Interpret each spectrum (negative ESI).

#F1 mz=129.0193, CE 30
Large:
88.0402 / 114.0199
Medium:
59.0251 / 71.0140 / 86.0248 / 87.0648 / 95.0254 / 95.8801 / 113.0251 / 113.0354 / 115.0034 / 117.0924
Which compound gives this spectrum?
Ion formula probably C5H5O4-. Much of the strong signal is not assigned to this ion. Retention time: 6.9 min.

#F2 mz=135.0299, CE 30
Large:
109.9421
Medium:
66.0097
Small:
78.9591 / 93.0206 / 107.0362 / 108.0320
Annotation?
Likely formula C4H8O5 ([M-H]-, ion C4H7O5-). Much of the strong signal is not assigned to this ion. Retention time: 7.0 min.

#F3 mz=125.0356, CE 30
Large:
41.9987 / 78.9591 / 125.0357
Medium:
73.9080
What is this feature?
Composition C5H5N2O2-; not identified further. This scan alone may not settle the call. Retention time: 7.0 min.

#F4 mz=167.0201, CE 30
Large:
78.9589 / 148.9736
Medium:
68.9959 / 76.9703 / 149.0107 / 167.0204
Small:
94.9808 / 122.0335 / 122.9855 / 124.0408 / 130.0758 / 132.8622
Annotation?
Reads as inorganic or metal-containing ion. The spectrum may be mixed. Retention time: 7.0 min.

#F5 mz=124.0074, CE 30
Large:
41.9985 [CNO- loss of CH6O2S] / 78.9593 / 124.0069 [C2H6NO3S- (precursor)]
Medium:
79.9574 / 94.9810 [CH3O3S- loss of CH3N]
What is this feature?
Ion formula probably C2H6NO3S-. Retention time: 7.0 min.

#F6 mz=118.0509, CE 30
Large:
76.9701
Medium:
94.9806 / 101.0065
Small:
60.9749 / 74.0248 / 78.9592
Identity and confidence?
Ion formula probably C4H8NO3-. Much of the strong signal is not assigned to this ion. The spectrum may be mixed. Retention time: 7.0 min.

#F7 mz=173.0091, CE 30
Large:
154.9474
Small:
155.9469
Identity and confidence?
Composition C6H5O6-; not identified further. Another ion of the same compound would help confirm this. Much of the strong signal is not assigned to this ion. The spectrum may be mixed. Retention time: 7.0 min.

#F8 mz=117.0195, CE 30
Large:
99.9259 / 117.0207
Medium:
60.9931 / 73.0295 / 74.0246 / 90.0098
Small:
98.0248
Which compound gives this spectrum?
Composition C4H5O4-; not identified further. The spectrum may be mixed. Retention time: 7.0 min.

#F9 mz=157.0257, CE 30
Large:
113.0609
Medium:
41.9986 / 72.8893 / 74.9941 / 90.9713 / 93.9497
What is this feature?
Ion formula probably C5H5N2O4-. This scan alone may not settle the call. Retention time: 7.0 min.

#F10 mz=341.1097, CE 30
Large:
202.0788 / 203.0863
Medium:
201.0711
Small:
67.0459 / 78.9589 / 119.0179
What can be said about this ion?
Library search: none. Ranked ion formulas (unconfirmed): C15H22N2O3PS-, score 0.64. Top candidate: [M-H]- of C15H23N2O3PS. Retention time: 7.1 min.

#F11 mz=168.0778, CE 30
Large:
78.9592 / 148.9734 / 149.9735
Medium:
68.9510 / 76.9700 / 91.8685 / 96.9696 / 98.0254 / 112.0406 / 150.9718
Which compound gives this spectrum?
Ion formula probably C7H10N3O2-. Much of the strong signal is not assigned to this ion. Retention time: 7.1 min.

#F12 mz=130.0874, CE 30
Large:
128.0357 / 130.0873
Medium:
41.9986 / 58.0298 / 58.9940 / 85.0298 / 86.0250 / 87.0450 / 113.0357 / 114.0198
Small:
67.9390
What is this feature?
Composition C6H12NO2-; not identified further. The spectrum may be mixed. Retention time: 7.1 min.

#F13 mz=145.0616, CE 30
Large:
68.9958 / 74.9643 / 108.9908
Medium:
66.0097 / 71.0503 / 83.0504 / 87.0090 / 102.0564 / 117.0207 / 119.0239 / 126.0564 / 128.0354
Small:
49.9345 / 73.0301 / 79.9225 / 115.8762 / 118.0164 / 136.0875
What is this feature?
Likely formula C5H10N2O3 ([M-H]-, ion C5H9N2O3-). Retention time: 7.1 min.

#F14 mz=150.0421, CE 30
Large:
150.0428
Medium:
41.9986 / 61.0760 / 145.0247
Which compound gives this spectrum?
Composition C5H4N5O-; not identified further. Retention time: 7.1 min.

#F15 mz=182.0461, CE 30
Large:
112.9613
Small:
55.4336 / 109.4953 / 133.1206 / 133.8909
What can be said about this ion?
Ion formula probably C8H8NO4-. Another ion of the same compound would help confirm this. Much of the strong signal is not assigned to this ion. Retention time: 7.1 min.

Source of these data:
Instrument: Thermo Orbitrap Exploris 120
Run type: pooled QC
Run details: material: Tumor cells; chromatography: HILIC; ACQUITY UPLC BEH Amide (150 x 2.1 mm, 1.7 μm)
Study: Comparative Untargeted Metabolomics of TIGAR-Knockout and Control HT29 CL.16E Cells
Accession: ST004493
